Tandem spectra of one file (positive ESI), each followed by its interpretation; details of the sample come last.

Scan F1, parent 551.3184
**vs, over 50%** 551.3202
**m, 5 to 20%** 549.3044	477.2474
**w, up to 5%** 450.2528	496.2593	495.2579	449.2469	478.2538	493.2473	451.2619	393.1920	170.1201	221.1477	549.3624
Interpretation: Best ion formula, uncertain: C28H48NaO9+. This ion alone may not settle the call. Retention time: 7.5 min.

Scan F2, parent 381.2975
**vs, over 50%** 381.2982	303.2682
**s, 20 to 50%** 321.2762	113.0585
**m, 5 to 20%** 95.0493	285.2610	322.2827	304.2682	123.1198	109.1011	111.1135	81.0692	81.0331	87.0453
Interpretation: Best ion formula, uncertain: C21H42NaO4+. This scan alone may not settle the call. Retention time: 7.5 min.
Peak formulas, by exact mass: 81.0331 = C5H5O+; 81.0692 = C6H9+; 95.0493 = C6H7O+; 109.1011 = C8H13+; 303.2682 = C21H35O+ (H7NaO3 lost); 321.2762 = C19H38NaO2+ (C2H4O2 lost); 381.2982 = precursor

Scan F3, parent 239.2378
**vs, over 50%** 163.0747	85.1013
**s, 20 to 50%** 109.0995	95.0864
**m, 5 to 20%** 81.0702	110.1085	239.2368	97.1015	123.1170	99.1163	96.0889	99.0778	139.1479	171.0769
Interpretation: Likely formula C16H32O2 ([M+H-H2O]+, ion C16H31O+). This scan alone may not settle the call. Retention time: 7.5 min.
Peak formulas, by exact mass: 81.0702 = C6H9+; 85.1013 = C6H13+; 97.1015 = C7H13+; 99.1163 = C7H15+; 123.1170 = C9H15+; 139.1479 = C10H19+; 239.2368 = precursor
Chance of each structure for C16H32O2 [M+H-H2O]+: 0.30 Palmitic acid, CCCCCCCCCCCCCCCC(=O)O; 0.04 1-hydroxyhexadecan-4-one, CCCCCCCCCCCCC(=O)CCCO; 0.66 other

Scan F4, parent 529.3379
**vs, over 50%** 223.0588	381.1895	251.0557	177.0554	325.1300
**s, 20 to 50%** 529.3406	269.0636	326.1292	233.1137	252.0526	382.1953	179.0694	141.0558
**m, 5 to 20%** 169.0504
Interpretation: Best ion formula, uncertain: C28H49O9+. This scan alone may not settle the call. Retention time: 7.5 min.

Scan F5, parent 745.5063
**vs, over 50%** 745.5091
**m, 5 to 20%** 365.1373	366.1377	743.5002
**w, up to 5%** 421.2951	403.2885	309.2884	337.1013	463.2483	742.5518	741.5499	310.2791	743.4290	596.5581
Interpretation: Best ion formula, uncertain: C38H74NaO12+. This scan alone may not settle the call. Retention time: 7.6 min.

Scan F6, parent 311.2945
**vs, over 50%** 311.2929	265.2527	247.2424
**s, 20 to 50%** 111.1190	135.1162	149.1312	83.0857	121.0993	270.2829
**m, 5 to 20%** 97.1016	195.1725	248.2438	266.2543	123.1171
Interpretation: A weak lead: FA 18:1 ethyl ester, C20H38O2, [M+H]+. This scan alone may not settle the call. Retention time: 7.6 min.
Peak formulas, by exact mass: 83.0857 = C6H11+; 97.1016 = C7H13+; 123.1171 = C9H15+; 135.1162 = C10H15+; 149.1312 = C11H17+; 247.2424 = C18H31+ (C2H8O2 lost); 265.2527 = C18H33O+ (C2H6O lost); 311.2929 = precursor

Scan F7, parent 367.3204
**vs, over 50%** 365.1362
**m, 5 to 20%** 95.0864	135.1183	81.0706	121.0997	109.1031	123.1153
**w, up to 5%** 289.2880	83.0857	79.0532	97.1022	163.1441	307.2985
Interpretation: Best ion formula, uncertain: C23H43O3+. This ion alone may not settle the call. Some main peaks are unassigned, so the spectrum may be mixed. Retention time: 7.6 min.

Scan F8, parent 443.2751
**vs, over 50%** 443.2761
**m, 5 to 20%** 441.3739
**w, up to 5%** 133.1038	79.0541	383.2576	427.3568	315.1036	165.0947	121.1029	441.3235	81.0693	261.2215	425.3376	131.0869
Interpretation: By mass alone: 81.0693 C6H9+, 79.0541 C6H7+. Retention time: 7.6 min.

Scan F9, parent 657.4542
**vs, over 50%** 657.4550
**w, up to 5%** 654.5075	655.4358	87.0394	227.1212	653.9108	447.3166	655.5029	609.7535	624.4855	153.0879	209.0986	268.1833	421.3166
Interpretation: Best ion formula, uncertain: C34H66NaO10+. This ion alone may not settle the call. Retention time: 7.6 min.

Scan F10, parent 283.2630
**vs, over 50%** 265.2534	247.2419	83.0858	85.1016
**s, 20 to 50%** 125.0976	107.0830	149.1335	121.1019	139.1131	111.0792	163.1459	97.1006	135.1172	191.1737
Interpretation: Composition C18H35O2+; not identified further. This scan alone may not settle the call. Retention time: 7.6 min.

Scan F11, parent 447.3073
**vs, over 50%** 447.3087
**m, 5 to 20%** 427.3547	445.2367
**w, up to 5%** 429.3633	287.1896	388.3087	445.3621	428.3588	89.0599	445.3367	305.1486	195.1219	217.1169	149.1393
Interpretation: Best ion formula, uncertain: C25H44NaO5+. This scan alone may not settle the call. Retention time: 7.6 min.

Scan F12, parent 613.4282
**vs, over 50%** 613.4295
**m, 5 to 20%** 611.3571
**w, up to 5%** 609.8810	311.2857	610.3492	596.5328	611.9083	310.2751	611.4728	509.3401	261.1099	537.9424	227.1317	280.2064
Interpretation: Composition C32H62NaO9+; not identified further. This ion alone may not settle the call. Retention time: 7.6 min.

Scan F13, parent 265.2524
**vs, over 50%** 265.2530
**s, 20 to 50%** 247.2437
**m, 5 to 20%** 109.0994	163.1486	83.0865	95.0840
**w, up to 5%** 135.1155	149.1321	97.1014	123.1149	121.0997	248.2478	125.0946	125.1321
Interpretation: Composition C18H33O+; not identified further. Retention time: 7.6 min.

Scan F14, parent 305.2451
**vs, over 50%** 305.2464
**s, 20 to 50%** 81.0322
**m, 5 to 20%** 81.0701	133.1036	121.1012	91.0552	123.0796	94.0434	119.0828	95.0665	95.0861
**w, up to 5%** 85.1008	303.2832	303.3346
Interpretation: By mass alone: 85.1008 C6H13+, 81.0701 C6H9+. Retention time: 7.7 min.

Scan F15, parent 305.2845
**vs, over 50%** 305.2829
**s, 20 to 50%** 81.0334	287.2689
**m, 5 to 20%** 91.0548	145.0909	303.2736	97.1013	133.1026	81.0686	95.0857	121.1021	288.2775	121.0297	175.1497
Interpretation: Composition C21H37O+; not identified further. This scan alone may not settle the call. Retention time: 7.7 min.

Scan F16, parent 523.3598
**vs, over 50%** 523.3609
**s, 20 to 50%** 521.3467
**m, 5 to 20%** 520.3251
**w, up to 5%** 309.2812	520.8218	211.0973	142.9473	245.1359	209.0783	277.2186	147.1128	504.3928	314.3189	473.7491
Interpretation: Best ion formula, uncertain: C28H52NaO7+. This scan alone may not settle the call. Retention time: 7.7 min.

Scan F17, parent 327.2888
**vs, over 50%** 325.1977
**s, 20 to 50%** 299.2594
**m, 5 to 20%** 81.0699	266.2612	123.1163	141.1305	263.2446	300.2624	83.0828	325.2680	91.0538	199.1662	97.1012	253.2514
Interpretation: Best ion formula, uncertain: C20H39O3+. This scan alone may not settle the call. Some main peaks are unassigned, so the spectrum may be mixed. Retention time: 7.7 min.

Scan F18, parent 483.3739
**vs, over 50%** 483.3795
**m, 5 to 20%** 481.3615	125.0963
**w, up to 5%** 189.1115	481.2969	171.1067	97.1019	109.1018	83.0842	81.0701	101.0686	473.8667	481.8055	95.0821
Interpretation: By mass alone: 125.0963 C8H13O+, 81.0701 C6H9+. Retention time: 7.7 min.

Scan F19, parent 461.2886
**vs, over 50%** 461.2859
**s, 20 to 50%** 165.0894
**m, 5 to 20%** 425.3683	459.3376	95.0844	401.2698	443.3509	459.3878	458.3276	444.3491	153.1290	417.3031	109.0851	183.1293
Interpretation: No annotation. Retention time: 7.7 min.

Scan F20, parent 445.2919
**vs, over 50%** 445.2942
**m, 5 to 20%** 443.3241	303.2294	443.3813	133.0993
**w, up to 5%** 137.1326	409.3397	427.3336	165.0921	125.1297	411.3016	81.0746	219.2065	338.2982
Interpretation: Best ion formula, uncertain: C25H42NaO5+. This ion alone may not settle the call. Retention time: 7.8 min.

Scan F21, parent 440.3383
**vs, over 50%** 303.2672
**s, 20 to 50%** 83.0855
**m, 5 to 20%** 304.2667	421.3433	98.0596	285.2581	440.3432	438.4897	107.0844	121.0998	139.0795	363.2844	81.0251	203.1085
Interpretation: Best ion formula, uncertain: C25H46NO5+. This scan alone may not settle the call. Retention time: 7.8 min.
Peak formulas, by exact mass: 83.0855 = C6H11+; 98.0596 = C5H8NO+; 107.0844 = C8H11+; 303.2672 = C21H35O+

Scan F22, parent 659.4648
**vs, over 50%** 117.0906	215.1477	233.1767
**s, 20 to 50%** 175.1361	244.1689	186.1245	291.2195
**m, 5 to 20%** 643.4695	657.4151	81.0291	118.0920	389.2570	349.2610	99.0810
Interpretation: By mass alone: 117.0906 C6H13O2+. Retention time: 7.8 min.

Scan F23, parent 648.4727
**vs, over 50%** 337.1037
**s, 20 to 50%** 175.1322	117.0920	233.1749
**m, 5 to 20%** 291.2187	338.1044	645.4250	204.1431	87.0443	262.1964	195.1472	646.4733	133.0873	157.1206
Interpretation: By mass alone: 87.0443 C4H7O2+. Retention time: 7.8 min.

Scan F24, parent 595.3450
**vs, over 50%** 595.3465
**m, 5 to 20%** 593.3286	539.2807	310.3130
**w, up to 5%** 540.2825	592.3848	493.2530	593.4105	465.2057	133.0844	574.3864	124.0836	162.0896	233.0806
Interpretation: Best ion formula, uncertain: C30H52NaO10+. This ion alone may not settle the call. Retention time: 7.9 min.

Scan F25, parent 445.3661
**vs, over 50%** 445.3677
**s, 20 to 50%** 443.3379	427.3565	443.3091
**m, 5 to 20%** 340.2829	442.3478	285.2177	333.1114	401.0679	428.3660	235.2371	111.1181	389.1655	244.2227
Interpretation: Composition C29H49O3+; not identified further. This scan alone may not settle the call. Retention time: 7.9 min.

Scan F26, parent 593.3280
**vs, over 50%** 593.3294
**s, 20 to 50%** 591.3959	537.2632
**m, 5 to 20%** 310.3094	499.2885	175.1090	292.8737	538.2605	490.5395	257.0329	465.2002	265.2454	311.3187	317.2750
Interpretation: Neutral losses: C4H8 to 537.2632. Retention time: 7.9 min.

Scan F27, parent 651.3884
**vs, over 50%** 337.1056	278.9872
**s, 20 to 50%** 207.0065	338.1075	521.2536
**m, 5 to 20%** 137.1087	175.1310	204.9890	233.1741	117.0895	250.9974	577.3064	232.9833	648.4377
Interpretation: Best ion formula, uncertain: C39H55O8+. This scan alone may not settle the call. Retention time: 7.9 min.

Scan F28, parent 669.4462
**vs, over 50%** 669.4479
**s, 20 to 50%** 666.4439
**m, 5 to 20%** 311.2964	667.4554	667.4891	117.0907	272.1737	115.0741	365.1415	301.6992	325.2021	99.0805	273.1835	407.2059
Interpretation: By mass alone: 117.0907 C6H13O2+, 99.0805 C6H11O+. Retention time: 7.9 min.

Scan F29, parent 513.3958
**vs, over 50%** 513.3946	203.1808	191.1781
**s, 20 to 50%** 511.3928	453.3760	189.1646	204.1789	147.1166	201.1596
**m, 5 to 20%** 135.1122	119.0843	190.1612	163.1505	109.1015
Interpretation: Composition C33H53O4+; not identified further. This scan alone may not settle the call. Retention time: 7.9 min.

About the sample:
Sample origin: Homo sapiens
Instrument: maXis
Material: feces
Study: Danone fermentation study
MassIVE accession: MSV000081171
